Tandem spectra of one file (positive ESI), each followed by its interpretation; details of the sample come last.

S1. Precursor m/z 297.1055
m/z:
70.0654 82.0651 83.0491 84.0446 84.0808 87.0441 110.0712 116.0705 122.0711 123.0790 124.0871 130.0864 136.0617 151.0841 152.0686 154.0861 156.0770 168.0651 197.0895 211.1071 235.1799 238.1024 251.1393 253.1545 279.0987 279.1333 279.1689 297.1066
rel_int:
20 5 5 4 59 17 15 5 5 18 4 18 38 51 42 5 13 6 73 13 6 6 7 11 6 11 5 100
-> C11H18N2NaO6+; most likely C11H18N2O6 as [M+Na]+. No structure assigned. tR 25 s.
Peak formulas, by exact mass: 70.0654: C4H8N+; 82.0651: C5H8N+; 83.0491: C5H7O+; 84.0446: C4H6NO+; 84.0808: C5H10N+; 87.0441: C4H7O2+; 116.0705: C5H10NO2+; 130.0864: C6H12NO2+; 151.0841: C6H12N2NaO+; 152.0686: C6H11NNaO2+; 154.0861: C8H12NO2+; 168.0651: C8H10NO3+; 197.0895: C7H14N2NaO3+; 211.1071: C10H15N2O3+; 297.1066: C11H18N2NaO6+ (precursor)

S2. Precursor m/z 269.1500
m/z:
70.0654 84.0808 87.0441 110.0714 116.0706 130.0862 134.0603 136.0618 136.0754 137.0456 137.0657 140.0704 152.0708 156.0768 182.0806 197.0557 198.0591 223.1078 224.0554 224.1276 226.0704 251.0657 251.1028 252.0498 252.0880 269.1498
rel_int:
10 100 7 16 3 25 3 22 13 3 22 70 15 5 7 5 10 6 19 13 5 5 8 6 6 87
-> Fragments with one fitting formula: 152.0708 C8H10NO2+, 140.0704 C7H10NO2+, 136.0618 C5H6N5+, 130.0862 C6H12NO2+, 87.0441 C4H7O2+, 84.0808 C5H10N+, 70.0654 C4H8N+. tR 26 s.

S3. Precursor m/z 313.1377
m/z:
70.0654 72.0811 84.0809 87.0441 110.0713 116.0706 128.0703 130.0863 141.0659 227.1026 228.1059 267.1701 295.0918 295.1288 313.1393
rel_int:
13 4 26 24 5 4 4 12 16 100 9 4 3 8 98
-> Best ion formula, uncertain: C14H21N2O6+. tR 26 s.
Peak formulas, by exact mass: 70.0654: C4H8N+; 72.0811: C4H10N+; 84.0809: C5H10N+; 87.0441: C4H7O2+; 116.0706: C5H10NO2+; 128.0703: C6H10NO2+; 130.0863: C6H12NO2+; 141.0659: C6H9N2O2+; 227.1026: C10H15N2O4+; 295.1288: C14H19N2O5+; 313.1393: C14H21N2O6+ (precursor)

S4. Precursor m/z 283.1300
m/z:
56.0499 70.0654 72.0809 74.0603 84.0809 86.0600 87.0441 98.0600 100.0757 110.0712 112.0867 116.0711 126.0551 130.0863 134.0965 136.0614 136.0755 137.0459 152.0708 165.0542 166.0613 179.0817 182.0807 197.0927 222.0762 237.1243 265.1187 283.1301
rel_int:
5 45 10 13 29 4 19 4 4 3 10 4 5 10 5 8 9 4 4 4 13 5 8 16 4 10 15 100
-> Losses from the precursor: H2O to 265.1187, CH2O2 to 237.1243. Fragments with one fitting formula: 152.0708 C8H10NO2+, 136.0755 C8H10NO+, 134.0965 C9H12N+, 130.0863 C6H12NO2+, 126.0551 C6H8NO2+, 116.0711 C5H10NO2+, 112.0867 C5H10N3+, 110.0712 C5H8N3+, 100.0757 C5H10NO+, 98.0600 C5H8NO+, 87.0441 C4H7O2+, 86.0600 C4H8NO+, 84.0809 C5H10N+, 74.0603 C3H8NO+, 72.0809 C4H10N+, 70.0654 C4H8N+, 56.0499 C3H6N+. tR 26 s.

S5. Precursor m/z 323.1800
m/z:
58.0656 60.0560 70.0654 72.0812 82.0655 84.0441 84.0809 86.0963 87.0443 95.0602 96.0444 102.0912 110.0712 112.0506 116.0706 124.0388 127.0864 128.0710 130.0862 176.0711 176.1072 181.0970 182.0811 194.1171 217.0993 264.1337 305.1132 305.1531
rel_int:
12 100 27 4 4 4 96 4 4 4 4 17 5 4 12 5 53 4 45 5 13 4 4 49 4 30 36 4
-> Fragments with one fitting formula: 130.0862 C6H12NO2+, 127.0864 C6H11N2O+, 116.0706 C5H10NO2+, 102.0912 C5H12NO+, 84.0809 C5H10N+, 70.0654 C4H8N+, 58.0656 C3H8N+. tR 27 s.

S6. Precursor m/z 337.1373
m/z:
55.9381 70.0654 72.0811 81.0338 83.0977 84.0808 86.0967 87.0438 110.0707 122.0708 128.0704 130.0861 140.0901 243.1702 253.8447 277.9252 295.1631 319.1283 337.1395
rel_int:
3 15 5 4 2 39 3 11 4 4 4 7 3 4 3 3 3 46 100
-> Losses from the precursor: H2O to 319.1283. Tentative formulas, best first: C16H21N2O6+ (score 0.64, explains 66%). The first would be C16H20N2O6 as [M+H]+. Under C16H21N2O6+: assigned ions: 319.1283 C16H19N2O5+, 130.0861 C6H12NO2+, 128.0704 C6H10NO2+, 87.0438 C4H7O2+, 86.0967 C5H12N+, 84.0808 C5H10N+, 81.0338 C5H5O+, 72.0811 C4H10N+, 70.0654 C4H8N+. tR 27 s.

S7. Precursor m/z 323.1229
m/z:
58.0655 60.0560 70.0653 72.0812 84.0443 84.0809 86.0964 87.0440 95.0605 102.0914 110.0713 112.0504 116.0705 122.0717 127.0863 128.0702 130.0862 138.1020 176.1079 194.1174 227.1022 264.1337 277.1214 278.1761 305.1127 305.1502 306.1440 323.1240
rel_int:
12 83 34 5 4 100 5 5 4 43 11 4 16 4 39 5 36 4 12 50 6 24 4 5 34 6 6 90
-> Best ion formula, uncertain: C15H19N2O6+. A better scan would help confirm this. tR 28 s.
Peak formulas, by exact mass: 58.0655: C3H8N+; 70.0653: C4H8N+; 72.0812: C4H10N+; 84.0809: C5H10N+; 86.0964: C5H12N+; 87.0440: C4H7O2+; 95.0605: C5H7N2+; 102.0914: C5H12NO+; 116.0705: C5H10NO2+; 127.0863: C6H11N2O+; 128.0702: C6H10NO2+; 130.0862: C6H12NO2+; 194.1174: C11H16NO2+; 227.1022: C10H15N2O4+; 305.1127: C15H17N2O5+; 323.1240: C15H19N2O6+ (precursor)

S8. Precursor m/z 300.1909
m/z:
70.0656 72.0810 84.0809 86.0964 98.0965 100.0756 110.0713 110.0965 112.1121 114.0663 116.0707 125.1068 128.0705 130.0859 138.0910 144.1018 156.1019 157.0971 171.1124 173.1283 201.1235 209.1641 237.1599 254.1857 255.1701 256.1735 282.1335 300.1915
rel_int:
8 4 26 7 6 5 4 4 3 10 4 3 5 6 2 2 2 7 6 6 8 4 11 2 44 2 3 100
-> Best ion formula, uncertain: C14H26N3O4+. A better scan would help confirm this. tR 29 s.
Peak formulas, by exact mass: 70.0656: C4H8N+; 72.0810: C4H10N+; 84.0809: C5H10N+; 86.0964: C5H12N+; 98.0965: C6H12N+; 100.0756: C5H10NO+; 110.0713: C5H8N3+; 110.0965: C7H12N+; 112.1121: C7H14N+; 114.0663: C4H8N3O+; 116.0707: C5H10NO2+; 125.1068: C7H13N2+; 128.0705: C6H10NO2+; 130.0859: C6H12NO2+; 156.1019: C8H14NO2+; 157.0971: C7H13N2O2+; 171.1124: C8H15N2O2+; 173.1283: C8H17N2O2+; 201.1235: C9H17N2O3+; 209.1641: C12H21N2O+; 237.1599: C13H21N2O2+; 255.1701: C13H23N2O3+; 300.1915: C14H26N3O4+ (precursor)

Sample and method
Source: Mus musculus
Acquired on: Q Exactive
Study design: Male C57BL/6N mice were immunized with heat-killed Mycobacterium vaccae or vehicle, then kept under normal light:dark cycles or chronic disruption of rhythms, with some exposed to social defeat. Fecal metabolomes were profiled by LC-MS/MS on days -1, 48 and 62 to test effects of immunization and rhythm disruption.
Sample: strain: C57BL/6N; method: C18 reverse phase, positive mode, Q Exactive; material: feces; social defeat: SD; treatment: heat-killed Mycobacterium vaccae immunization (vs vehicle); latitude and longitude as deposited: 40.10 N, 107.25 W; setting: normal light:dark cycle; time: day 48
Dataset: ONR Primary - Stool
Keywords: GNPS, stool, sleep, metabolomics
MassIVE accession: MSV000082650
